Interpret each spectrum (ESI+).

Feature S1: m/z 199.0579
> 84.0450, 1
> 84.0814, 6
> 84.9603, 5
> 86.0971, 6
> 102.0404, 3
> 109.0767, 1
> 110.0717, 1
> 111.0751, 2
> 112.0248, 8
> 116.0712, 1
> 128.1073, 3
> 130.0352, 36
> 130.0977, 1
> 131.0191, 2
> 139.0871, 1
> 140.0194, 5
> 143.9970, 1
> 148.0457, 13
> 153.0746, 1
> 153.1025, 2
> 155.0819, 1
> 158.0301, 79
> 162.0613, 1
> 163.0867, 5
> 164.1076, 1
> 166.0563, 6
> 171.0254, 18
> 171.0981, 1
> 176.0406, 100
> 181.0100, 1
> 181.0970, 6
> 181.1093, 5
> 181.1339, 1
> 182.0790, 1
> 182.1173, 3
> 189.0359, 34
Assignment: Tentative composition C7H12NaO5+. Another ion of the same compound would help confirm this. Much of the strong signal is not assigned to this ion. It comes off at 18 s.

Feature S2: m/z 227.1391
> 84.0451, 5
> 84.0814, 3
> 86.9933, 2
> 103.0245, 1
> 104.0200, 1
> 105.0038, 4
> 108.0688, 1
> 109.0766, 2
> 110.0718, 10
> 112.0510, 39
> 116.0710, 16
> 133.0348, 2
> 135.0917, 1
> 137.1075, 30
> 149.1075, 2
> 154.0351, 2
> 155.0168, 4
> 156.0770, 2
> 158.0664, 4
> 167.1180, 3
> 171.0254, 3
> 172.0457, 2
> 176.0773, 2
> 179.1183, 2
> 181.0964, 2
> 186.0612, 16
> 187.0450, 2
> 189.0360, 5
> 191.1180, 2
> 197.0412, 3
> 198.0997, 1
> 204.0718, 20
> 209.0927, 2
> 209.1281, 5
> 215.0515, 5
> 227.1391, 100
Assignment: The ion is C11H19N2O3+. A better scan would help confirm this. It comes off at 18 s.

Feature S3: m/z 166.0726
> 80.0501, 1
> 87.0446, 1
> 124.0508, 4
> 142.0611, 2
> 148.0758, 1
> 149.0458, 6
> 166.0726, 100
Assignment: [M+H]+ of C6H7N5O; best candidate, uncertain: 7-MeG, Cn1cnc2nc(N)nc(O)c21. Class: Imidazopyrimidines. Estimated probability 0.63. It comes off at 24 s.
Candidates for C6H7N5O [M+H]+, with the chance of each: 7-MeG, Cn1cnc2nc(N)nc(O)c21: 0.63 | 9-Methylguanine, Cn1cnc2c(O)nc(N)nc21: 0.06 | none of these: 0.31
Annotated peaks: 124.0508: C5H6N3O+ loss of CH2N2 | 149.0458: C6H5N4O+ loss of NH3 | 166.0726: C6H8N5O+ precursor

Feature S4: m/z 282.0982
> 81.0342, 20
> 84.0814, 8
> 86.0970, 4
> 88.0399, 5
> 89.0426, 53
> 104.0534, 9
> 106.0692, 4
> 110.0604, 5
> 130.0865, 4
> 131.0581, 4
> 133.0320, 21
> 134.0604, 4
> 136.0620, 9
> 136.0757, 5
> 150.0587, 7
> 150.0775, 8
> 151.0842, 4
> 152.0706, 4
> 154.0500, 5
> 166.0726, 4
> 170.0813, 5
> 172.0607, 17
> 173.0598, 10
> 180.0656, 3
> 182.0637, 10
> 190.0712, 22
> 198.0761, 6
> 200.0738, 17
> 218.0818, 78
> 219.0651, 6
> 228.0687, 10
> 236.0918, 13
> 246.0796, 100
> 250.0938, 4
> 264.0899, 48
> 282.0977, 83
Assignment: Tentative composition C13H16NO6+. It comes off at 26 s.

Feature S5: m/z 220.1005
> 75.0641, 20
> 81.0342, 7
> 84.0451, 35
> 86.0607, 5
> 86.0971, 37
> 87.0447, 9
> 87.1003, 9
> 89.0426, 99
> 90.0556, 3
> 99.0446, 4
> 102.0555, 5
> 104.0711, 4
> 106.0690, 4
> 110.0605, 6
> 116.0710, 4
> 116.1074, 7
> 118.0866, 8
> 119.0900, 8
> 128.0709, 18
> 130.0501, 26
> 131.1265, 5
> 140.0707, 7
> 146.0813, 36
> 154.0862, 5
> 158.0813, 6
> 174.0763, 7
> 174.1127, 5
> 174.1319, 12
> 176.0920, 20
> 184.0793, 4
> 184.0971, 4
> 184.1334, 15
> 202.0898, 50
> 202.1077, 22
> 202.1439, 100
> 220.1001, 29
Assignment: C9H18NO3S+; most likely C9H17NO3S as [M+H]+. No structure assigned. Estimated probability 0.86. It comes off at 25 s.
Candidates for C9H17NO3S [M+H]+, with the chance of each: 5-(3-methylsulfanylpropylamino)-5-oxopentanoic acid, CSCCCNC(=O)CCCC(=O)O: 0.41 | none of these: 0.59
Annotated peaks: 81.0342: C5H5O+ | 84.0451: C4H6NO+ | 86.0607: C4H8NO+ | 86.0971: C5H12N+ | 87.0447: C4H7O2+ | 89.0426: C4H9S+ | 102.0555: C4H8NO2+ | 110.0605: C6H8NO+ | 116.1074: C6H14NO+ | 118.0866: C5H12NO2+ | 119.0900: C6H15S+ | 128.0709: C6H10NO2+ loss of C3H8OS | 130.0501: C5H8NO3+ loss of C4H10S | 140.0707: C7H10NO2+ loss of C2H8OS | 146.0813: C6H12NO3+ loss of C3H6S | 154.0862: C8H12NO2+ loss of CH6OS | 158.0813: C7H12NO3+ loss of C2H6S | 174.1127: C8H16NO3+ loss of CH2S | 184.0793: C9H14NOS+ loss of 2 H2O | 184.0971: C9H14NO3+ loss of H4S | 202.0898: C9H16NO2S+ loss of H2O | 220.1001: C9H18NO3S+ precursor

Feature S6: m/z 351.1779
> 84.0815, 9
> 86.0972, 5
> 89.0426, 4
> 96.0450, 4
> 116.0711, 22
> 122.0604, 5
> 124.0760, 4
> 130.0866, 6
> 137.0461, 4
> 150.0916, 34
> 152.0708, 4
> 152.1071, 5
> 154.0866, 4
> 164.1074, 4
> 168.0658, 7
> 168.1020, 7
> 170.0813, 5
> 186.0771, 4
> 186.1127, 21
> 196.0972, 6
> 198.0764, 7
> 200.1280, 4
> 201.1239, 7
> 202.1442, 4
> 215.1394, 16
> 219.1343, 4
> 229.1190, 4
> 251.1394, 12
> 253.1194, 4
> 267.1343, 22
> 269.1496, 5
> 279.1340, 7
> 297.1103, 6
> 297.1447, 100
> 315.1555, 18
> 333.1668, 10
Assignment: C14H27N2O8+; most likely C14H26N2O8 as [M+H]+. No structure assigned. Estimated probability 0.81. It comes off at 25 s.
Annotated peaks: 84.0815: C5H10N+ | 86.0972: C5H12N+ | 116.0711: C5H10NO2+ | 122.0604: C7H8NO+ | 124.0760: C7H10NO+ | 130.0866: C6H12NO2+ | 150.0916: C9H12NO+ | 152.1071: C9H14NO+ | 168.0658: C8H10NO3+ | 168.1020: C9H14NO2+ | 170.0813: C8H12NO3+ | 186.1127: C9H16NO3+ | 201.1239: C9H17N2O3+ | 202.1442: C10H20NO3+ | 215.1394: C10H19N2O3+ | 251.1394: C13H19N2O3+ | 253.1194: C12H17N2O4+ loss of C2H10O4 | 267.1343: C13H19N2O4+ loss of CH8O4 | 269.1496: C13H21N2O4+ loss of CH6O4 | 279.1340: C14H19N2O4+ loss of H8O4 | 297.1447: C14H21N2O5+ loss of 3 H2O | 315.1555: C14H23N2O6+ loss of 2 H2O | 333.1668: C14H25N2O7+ loss of H2O

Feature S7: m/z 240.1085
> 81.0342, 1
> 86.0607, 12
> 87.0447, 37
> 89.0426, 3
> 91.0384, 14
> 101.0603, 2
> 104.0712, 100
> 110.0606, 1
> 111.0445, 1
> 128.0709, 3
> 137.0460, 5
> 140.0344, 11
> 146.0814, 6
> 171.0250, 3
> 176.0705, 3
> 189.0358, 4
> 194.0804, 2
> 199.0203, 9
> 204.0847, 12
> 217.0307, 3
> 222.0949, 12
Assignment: Tentative composition C8H18NO7+. Another ion of the same compound would help confirm this. Estimated probability 0.69. It comes off at 21 s.
Annotated peaks: 86.0607: C4H8NO+ | 87.0447: C4H7O2+ | 91.0384: C3H7O3+ | 104.0712: C4H10NO2+ | 140.0344: C6H6NO3+ | 146.0814: C6H12NO3+ loss of C2H6O4

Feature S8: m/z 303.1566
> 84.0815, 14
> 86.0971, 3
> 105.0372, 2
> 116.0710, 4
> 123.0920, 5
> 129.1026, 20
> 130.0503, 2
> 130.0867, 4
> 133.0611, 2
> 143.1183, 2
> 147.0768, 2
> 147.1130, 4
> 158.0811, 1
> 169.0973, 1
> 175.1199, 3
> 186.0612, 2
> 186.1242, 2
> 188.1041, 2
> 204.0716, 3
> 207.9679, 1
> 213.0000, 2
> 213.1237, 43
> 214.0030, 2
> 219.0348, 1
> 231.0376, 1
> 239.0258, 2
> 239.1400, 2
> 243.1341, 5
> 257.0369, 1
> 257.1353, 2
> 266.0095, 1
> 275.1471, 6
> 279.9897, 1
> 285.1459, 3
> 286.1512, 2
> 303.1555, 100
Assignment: Tentative composition C13H23N2O6+. Estimated probability 0.71. It comes off at 18 s.
Annotated peaks: 84.0815: C5H10N+ | 86.0971: C5H12N+ | 116.0710: C5H10NO2+ | 123.0920: C7H11N2+ | 129.1026: C6H13N2O+ | 130.0867: C6H12NO2+ | 133.0611: C4H9N2O3+ | 143.1183: C7H15N2O+ | 147.0768: C5H11N2O3+ | 147.1130: C6H15N2O2+ | 213.1237: C10H17N2O3+ loss of C3H6O3 | 243.1341: C11H19N2O4+ loss of C2H4O2 | 285.1459: C13H21N2O5+ loss of H2O | 303.1555: C13H23N2O6+ precursor

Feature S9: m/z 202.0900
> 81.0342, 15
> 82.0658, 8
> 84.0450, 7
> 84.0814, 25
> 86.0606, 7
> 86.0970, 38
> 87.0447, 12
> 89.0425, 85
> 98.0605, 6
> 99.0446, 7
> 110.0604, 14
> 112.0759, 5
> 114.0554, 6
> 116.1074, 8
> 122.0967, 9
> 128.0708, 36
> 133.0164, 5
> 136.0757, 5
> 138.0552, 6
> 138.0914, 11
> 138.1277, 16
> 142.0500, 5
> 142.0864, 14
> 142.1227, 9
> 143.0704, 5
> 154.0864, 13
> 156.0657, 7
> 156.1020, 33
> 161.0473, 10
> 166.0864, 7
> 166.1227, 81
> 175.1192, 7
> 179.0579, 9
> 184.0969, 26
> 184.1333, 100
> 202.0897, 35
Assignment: Tentative composition C9H16NO2S+. Possibly formed in the source. Estimated probability 0.51. It comes off at 26 s.
Annotated peaks: 81.0342: C5H5O+ | 82.0658: C5H8N+ | 84.0450: C4H6NO+ | 84.0814: C5H10N+ | 86.0606: C4H8NO+ | 86.0970: C5H12N+ | 87.0447: C4H7O2+ | 89.0425: C4H9S+ | 98.0605: C5H8NO+ | 99.0446: C5H7O2+ | 110.0604: C6H8NO+ loss of C3H8OS | 112.0759: C6H10NO+ loss of C3H6OS | 114.0554: C5H8NO2+ loss of C4H8S | 116.1074: C6H14NO+ loss of C3H2OS | 122.0967: C8H12N+ loss of CH4O2S | 128.0708: C6H10NO2+ loss of C3H6S | 136.0757: C8H10NO+ loss of CH6OS | 138.0552: C7H8NO2+ loss of C2H8S | 138.0914: C8H12NO+ loss of CH4OS | 138.1277: C9H16N+ loss of O2S | 142.0864: C7H12NO2+ loss of C2H4S | 142.1227: C8H16NO+ loss of COS | 154.0864: C8H12NO2+ loss of CH4S | 156.1020: C8H14NO2+ loss of CH2S | 166.0864: C9H12NO2+ loss of H4S | 202.0897: C9H16NO2S+ precursor

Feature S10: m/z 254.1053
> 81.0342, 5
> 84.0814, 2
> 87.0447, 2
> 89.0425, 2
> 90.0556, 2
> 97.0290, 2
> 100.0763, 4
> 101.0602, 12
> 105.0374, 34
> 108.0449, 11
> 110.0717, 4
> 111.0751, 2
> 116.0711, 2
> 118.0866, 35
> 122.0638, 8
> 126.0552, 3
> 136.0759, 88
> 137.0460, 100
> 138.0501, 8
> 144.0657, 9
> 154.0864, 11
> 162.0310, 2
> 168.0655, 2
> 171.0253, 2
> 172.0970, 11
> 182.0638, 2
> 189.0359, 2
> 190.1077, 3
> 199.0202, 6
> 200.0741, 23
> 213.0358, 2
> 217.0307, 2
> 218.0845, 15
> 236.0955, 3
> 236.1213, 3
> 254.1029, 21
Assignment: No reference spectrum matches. No confident formula. Neutral losses: 2 H2O to 218.0845, 3 H2O to 200.0741. Small ions: 137.0460 C5H5N4O+, 136.0759 C8H10NO+, 118.0866 C5H12NO2+, 108.0449 C6H6NO+, 101.0602 C5H9O2+. Often a marker: 136.0759 (tyrosine immonium); isomers are possible. It comes off at 20 s.

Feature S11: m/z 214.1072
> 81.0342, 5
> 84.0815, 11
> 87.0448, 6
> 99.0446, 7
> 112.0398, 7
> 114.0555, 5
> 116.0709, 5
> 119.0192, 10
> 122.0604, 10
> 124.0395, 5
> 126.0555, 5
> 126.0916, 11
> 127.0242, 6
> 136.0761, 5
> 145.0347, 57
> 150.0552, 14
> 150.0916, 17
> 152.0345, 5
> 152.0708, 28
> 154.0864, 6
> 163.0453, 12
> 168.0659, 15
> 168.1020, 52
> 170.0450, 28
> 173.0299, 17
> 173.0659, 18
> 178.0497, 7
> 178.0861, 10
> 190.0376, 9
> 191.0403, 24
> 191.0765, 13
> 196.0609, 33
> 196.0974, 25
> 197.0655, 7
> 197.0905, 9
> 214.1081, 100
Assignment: C10H16NO4+; most likely C10H15NO4 as [M+H]+. No structure assigned. Class: Carboxylic acids and derivatives. Estimated probability 0.94. It comes off at 23 s.
Annotated peaks: 81.0342: C5H5O+ | 84.0815: C5H10N+ | 87.0448: C4H7O2+ | 99.0446: C5H7O2+ | 112.0398: C5H6NO2+ | 114.0555: C5H8NO2+ | 116.0709: C5H10NO2+ loss of C5H6O2 | 122.0604: C7H8NO+ loss of C3H8O3 | 124.0395: C6H6NO2+ loss of C4H10O2 | 126.0555: C6H8NO2+ loss of C4H8O2 | 126.0916: C7H12NO+ loss of C3H4O3 | 136.0761: C8H10NO+ loss of C2H6O3 | 150.0552: C8H8NO2+ loss of C2H8O2 | 150.0916: C9H12NO+ loss of CH2O2 + H2O | 152.0345: C7H6NO3+ loss of C3H10O | 152.0708: C8H10NO2+ loss of C2H6O2 | 154.0864: C8H12NO2+ loss of C2H4O2 | 168.0659: C8H10NO3+ loss of C2H6O | 168.1020: C9H14NO2+ loss of CH2O2 | 170.0450: C7H8NO4+ loss of C3H8 | 178.0861: C10H12NO2+ loss of 2 H2O | 196.0974: C10H14NO3+ loss of H2O | 214.1081: C10H16NO4+ precursor

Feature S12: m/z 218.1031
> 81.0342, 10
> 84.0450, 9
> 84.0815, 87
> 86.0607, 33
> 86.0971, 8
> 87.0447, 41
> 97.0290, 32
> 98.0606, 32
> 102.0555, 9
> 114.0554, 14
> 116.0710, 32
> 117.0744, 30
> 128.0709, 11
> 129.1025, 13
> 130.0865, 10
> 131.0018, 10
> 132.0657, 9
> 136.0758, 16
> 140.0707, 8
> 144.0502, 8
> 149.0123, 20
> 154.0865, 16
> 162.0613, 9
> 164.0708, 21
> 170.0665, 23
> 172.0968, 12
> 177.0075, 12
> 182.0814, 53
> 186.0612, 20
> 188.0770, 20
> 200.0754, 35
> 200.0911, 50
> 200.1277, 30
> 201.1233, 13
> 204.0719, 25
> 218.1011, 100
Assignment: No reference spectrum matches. No confident formula. Neutral losses: 2 H2O to 182.0814, 3 H2O to 164.0708, CH2O2 + H2O to 154.0865, C5H8O4 to 86.0607. Small ions: 154.0865 C8H12NO2+, 140.0707 C7H10NO2+, 132.0657 C5H10NO3+, 130.0865 C6H12NO2+, 128.0709 C6H10NO2+, 116.0710 C5H10NO2+, 114.0554 C5H8NO2+, 102.0555 C4H8NO2+, 98.0606 C5H8NO+, 97.0290 C5H5O2+, 87.0447 C4H7O2+, 86.0971 C5H12N+, 86.0607 C4H8NO+, 84.0815 C5H10N+, 84.0450 C4H6NO+, 81.0342 C5H5O+. Often a marker: 84.0815 (lysine or pipecolate immonium); isomers are possible. It comes off at 19 s.

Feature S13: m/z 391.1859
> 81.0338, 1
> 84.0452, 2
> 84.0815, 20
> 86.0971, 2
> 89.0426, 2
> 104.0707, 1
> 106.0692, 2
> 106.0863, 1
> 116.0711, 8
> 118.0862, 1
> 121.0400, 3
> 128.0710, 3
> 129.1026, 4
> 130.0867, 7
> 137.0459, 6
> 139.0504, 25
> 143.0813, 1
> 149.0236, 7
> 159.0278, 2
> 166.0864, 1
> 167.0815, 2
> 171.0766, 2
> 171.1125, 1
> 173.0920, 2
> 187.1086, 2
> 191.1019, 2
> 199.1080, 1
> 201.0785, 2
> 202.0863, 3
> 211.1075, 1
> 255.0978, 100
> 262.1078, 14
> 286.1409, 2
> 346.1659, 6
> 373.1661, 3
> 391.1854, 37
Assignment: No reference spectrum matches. Formula candidates: C20H27N2O6+ (84% of fragment height). Small ions: 139.0504 C6H7N2O2+, 137.0459 C5H5N4O+, 130.0867 C6H12NO2+, 116.0711 C5H10NO2+, 84.0815 C5H10N+. Often a marker: 84.0815 (lysine or pipecolate immonium); isomers are possible. It comes off at 24 s.

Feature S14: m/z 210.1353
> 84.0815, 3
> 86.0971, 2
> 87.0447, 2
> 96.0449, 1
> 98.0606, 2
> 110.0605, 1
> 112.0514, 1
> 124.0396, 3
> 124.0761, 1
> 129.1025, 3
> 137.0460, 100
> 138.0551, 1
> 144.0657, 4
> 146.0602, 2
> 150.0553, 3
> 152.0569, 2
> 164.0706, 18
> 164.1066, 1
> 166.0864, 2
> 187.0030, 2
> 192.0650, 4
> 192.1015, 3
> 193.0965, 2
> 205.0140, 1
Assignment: Tentative composition C9H16N5O+. Estimated probability 0.60. It comes off at 25 s.
Annotated peaks: 137.0460: C5H5N4O+ loss of C4H11N | 164.0706: C7H8N4O+•

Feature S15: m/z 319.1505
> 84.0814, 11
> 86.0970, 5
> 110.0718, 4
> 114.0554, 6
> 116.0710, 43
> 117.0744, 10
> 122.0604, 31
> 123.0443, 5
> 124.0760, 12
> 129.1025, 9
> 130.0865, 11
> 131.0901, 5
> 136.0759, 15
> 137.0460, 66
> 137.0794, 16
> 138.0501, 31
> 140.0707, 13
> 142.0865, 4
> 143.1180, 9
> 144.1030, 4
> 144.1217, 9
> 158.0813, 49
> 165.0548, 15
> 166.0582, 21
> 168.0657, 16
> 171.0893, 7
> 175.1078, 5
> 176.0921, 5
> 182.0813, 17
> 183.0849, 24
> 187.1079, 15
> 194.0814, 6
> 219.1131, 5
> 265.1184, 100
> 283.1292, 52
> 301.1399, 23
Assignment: Tentative composition C13H23N2O7+. A better scan would help confirm this. Estimated probability 0.70. It comes off at 26 s.
Annotated peaks: 84.0814: C5H10N+ | 86.0970: C5H12N+ | 114.0554: C5H8NO2+ | 116.0710: C5H10NO2+ | 122.0604: C7H8NO+ | 123.0443: C7H7O2+ | 124.0760: C7H10NO+ | 129.1025: C6H13N2O+ | 130.0865: C6H12NO2+ | 136.0759: C8H10NO+ | 140.0707: C7H10NO2+ | 142.0865: C7H12NO2+ | 143.1180: C7H15N2O+ | 144.1030: C7H14NO2+ | 158.0813: C7H12NO3+ | 165.0548: C9H9O3+ | 168.0657: C8H10NO3+ | 175.1078: C7H15N2O3+ | 176.0921: C7H14NO4+ | 182.0813: C9H12NO3+ | 187.1079: C8H15N2O3+ | 194.0814: C10H12NO3+ | 219.1131: C12H15N2O2+ | 265.1184: C13H17N2O4+ loss of 3 H2O | 283.1292: C13H19N2O5+ loss of 2 H2O | 301.1399: C13H21N2O6+ loss of H2O

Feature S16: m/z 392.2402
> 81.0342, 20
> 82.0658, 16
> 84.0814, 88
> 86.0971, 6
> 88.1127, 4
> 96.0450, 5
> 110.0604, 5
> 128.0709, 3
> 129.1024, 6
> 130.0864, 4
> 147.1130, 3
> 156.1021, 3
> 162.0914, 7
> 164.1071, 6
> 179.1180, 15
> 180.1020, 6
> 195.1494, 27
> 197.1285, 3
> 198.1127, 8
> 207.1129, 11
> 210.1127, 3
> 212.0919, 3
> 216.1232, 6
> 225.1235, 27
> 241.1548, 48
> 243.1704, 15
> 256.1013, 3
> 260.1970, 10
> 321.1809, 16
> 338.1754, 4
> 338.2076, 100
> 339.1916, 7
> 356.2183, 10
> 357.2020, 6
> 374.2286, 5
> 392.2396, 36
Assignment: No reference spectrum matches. Formula candidates: C17H34N3O7+ (94% of fragment height). The first would be C17H33N3O7 as [M+H]+. If C17H34N3O7+: fragments: 374.2286 C17H32N3O6+, 357.2020 C17H29N2O6+, 356.2183 C17H30N3O5+, 339.1916 C17H27N2O5+, 338.2076 C17H28N3O4+, 321.1809 C17H25N2O4+, 260.1970 C12H26N3O3+, 243.1704 C12H23N2O3+, 241.1548 C12H21N2O3+, 216.1232 C10H18NO4+, 207.1129 C11H15N2O2+, 198.1127 C10H16NO3+, 195.1494 C11H19N2O+, 180.1020 C10H14NO2+, 179.1180 C10H15N2O+, 164.1071 C10H14NO+, 162.0914 C10H12NO+, 129.1024 C6H13N2O+, 110.0604 C6H8NO+, 96.0450 C5H6NO+, 88.1127 C5H14N+, 86.0971 C5H12N+, 84.0814 C5H10N+, 82.0658 C5H8N+, 81.0342 C5H5O+. It comes off at 27 s.

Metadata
Organism: Mus musculus
MS platform: Q Exactive
Study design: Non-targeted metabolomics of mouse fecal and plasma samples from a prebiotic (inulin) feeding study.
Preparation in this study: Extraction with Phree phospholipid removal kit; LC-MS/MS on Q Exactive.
Treatment: inulin prebiotic
Extract: Phree phospholipid removal kit
Material: feces
Data set: Plasma and Fecal Samples
